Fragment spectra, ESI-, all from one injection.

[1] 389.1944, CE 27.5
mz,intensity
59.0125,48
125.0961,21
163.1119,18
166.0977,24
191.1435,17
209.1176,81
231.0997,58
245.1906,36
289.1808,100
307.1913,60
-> No confident match or formula.

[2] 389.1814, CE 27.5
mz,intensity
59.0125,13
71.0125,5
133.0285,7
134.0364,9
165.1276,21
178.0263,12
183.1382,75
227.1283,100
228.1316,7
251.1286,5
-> Ion formula probably C18H29O9-. This spectrum alone may not be enough to confirm it.

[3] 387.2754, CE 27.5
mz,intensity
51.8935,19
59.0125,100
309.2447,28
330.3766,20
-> Ion formula probably C21H39O6-.

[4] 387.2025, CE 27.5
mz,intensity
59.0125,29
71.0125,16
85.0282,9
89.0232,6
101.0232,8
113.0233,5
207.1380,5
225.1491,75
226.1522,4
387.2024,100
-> Ranked ion formulas (unconfirmed): C20H27N4O4- (score 0.39, explains 88%).

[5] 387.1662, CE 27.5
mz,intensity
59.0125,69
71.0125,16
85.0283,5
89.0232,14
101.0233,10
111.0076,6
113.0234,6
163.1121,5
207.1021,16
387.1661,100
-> Ion formula probably C18H27O9-. This spectrum alone may not be enough to confirm it.

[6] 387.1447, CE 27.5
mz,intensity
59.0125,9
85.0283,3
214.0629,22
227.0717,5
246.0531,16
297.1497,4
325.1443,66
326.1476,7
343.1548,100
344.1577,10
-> Ion C21H23O7-, likely [M-H]- of C21H24O7; structure open.

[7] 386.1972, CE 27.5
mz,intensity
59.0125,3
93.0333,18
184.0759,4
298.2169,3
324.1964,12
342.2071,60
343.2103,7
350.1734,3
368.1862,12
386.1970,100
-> Ion C22H28NO5-, likely [M-H]- of C22H29NO5; structure open.

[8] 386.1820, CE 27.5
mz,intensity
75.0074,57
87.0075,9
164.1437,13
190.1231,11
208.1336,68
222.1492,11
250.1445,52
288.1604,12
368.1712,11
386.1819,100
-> The ion is C18H28NO8-.

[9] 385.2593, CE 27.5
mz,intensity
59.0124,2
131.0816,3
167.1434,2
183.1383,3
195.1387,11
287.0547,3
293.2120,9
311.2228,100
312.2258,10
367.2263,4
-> Ranked ion formulas (unconfirmed): C21H37O6- (score 0.35, explains 26%).

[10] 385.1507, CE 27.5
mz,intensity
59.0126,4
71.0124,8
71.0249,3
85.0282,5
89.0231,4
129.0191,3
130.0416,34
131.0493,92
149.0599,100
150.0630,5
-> Ion formula probably C18H25O9-.

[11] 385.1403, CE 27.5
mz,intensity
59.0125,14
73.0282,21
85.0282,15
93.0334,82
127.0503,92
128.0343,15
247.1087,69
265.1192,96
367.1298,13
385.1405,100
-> Ion C20H21N2O6-, likely [M-H]- of C20H22N2O6; structure open.

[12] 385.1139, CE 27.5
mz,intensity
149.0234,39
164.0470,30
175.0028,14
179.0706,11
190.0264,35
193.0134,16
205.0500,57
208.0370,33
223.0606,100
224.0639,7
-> Ion formula probably C17H21O10-. This spectrum alone may not be enough to confirm it.

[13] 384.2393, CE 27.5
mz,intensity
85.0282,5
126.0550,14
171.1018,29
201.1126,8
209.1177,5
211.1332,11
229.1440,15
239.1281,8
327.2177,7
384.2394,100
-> Ion formula probably C20H34NO6-.

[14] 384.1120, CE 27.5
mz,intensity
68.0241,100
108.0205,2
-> Ion C20H19ClN3O3-, likely [M-H]- of C20H20ClN3O3; structure open.

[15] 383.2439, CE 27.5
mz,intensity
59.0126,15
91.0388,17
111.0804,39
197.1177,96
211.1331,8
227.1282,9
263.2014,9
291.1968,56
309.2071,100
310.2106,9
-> The ion is C21H35O6-.

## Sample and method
Species named by the depositors: Cucurbita moschata
Acquired on: Q Exactive
Data set: Reference metabolome of Cucurbita moschata, several tissues, redundant spectra removed
